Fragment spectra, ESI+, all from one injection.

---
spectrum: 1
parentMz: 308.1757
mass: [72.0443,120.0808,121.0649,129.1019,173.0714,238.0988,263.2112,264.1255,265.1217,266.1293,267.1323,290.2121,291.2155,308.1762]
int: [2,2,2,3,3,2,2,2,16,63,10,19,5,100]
label: [null,null,null,"C6H13N2O+","C10H9N2O+",null,null,null,"C16H15N3O+•","C16H16N3O+ (C3H6 lost)",null,null,null,"C19H22N3O+ (precursor)"]
Assignment: Best ion formula, uncertain: C19H22N3O+. Retention time: 12.5 min.

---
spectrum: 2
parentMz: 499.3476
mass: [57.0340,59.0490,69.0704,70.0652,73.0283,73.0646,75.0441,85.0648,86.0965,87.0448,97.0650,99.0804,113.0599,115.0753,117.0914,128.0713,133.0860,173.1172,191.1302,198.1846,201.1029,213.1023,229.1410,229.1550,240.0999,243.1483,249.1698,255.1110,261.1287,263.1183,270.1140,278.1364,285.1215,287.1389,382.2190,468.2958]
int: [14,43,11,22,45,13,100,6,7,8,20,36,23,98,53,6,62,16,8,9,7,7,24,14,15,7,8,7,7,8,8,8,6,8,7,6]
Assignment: By mass alone: 128.0713 C6H10NO2+, 87.0448 C4H7O2+, 86.0965 C5H12N+, 75.0441 C3H7O2+, 73.0283 C3H5O2+, 70.0652 C4H8N+, 69.0704 C5H9+, 59.0490 C3H7O+, 57.0340 C3H5O+. Commonly read as 70.0652 (proline immonium), though other structures fit. Retention time: 12.5 min.

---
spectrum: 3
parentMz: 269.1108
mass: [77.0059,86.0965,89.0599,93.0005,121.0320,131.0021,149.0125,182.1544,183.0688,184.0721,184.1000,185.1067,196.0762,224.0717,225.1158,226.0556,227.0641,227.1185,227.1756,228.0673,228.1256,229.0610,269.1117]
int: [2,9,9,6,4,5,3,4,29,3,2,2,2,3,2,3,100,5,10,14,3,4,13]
label: [null,null,null,null,null,null,null,null,null,null,null,null,null,null,null,null,"C13H11N2S+ (C3H6 lost)",null,null,null,null,null,"C16H17N2S+ (precursor)"]
Assignment: Best ion formula, uncertain: C16H17N2S+. Retention time: 11.7 min.

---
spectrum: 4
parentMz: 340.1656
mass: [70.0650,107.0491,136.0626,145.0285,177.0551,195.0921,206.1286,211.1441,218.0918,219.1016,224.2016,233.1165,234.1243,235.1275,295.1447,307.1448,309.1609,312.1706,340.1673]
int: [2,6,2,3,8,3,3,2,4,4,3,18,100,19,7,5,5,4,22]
label: [null,"C7H7O+",null,null,"C10H9O3+",null,null,null,null,"C13H15O3+",null,null,"C12H16N3O2+",null,"C18H19N2O2+ (CH3NO lost)",null,null,null,"C19H22N3O3+ (precursor)"]
Assignment: C19H22N3O3+; most likely C19H21N3O3 as [M+H]+. No structure assigned. Retention time: 12.2 min.

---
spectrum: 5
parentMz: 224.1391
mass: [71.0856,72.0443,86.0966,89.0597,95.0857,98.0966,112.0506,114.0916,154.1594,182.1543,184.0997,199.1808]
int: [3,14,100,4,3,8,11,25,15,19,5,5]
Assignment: By mass alone: 98.0966 C6H12N+, 86.0966 C5H12N+, 72.0443 C3H6NO+. Commonly read as 86.0966 (leucine or isoleucine immonium), though other structures fit. Tentative formulas, best first: C11H18N3O2+ 0.15. Retention time: 11.9 min.

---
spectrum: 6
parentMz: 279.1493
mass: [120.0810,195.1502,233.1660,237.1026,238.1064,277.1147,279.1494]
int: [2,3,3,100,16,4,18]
label: [null,null,null,"C15H13N2O+ (C3H6 lost)",null,null,"C18H19N2O+ (precursor)"]
Assignment: Likely Proquazone, Cc1ccc2c(-c3ccccc3)nc(=O)n(C(C)C)c2c1 (C18H18N2O, [M+H]+). Retention time: 12.2 min.
Chance of each structure for C18H18N2O [M+H]+: 0.71 Proquazone, Cc1ccc2c(-c3ccccc3)nc(=O)n(C(C)C)c2c1; 0.29 not listed

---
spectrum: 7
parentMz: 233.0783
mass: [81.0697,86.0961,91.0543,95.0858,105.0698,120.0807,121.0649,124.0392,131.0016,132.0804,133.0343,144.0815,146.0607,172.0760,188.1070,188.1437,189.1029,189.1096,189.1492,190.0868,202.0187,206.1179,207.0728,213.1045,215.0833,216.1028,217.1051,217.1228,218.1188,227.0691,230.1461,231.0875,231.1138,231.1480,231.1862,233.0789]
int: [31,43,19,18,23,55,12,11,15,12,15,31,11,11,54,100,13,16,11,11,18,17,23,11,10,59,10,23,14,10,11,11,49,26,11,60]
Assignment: By mass alone: 105.0698 C8H9+, 95.0858 C7H11+, 91.0543 C7H7+, 86.0961 C5H12N+, 81.0697 C6H9+. Commonly read as 91.0543 (benzyl or tropylium), 86.0961 (leucine or isoleucine immonium), though other structures fit. Retention time: 12.0 min.

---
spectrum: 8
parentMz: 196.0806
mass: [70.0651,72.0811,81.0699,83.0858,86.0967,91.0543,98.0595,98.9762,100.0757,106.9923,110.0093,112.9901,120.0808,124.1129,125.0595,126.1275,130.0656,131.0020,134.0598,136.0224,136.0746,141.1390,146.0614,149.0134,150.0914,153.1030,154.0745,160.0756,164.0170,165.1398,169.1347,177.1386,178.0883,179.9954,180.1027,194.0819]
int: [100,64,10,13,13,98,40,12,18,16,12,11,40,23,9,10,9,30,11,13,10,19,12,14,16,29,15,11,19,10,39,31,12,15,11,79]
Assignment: By mass alone: 124.1129 C8H14N+, 120.0808 C8H10N+, 91.0543 C7H7+, 83.0858 C6H11+, 81.0699 C6H9+, 72.0811 C4H10N+, 70.0651 C4H8N+. Commonly read as 120.0808 (phenylalanine immonium), 91.0543 (benzyl or tropylium), 70.0651 (proline immonium), though other structures fit. Retention time: 12.0 min.

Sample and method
Acquired on: maXis
Preparation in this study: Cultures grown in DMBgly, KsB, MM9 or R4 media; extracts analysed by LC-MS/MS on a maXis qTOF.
Run details: run type: medium control; medium: R4
Title: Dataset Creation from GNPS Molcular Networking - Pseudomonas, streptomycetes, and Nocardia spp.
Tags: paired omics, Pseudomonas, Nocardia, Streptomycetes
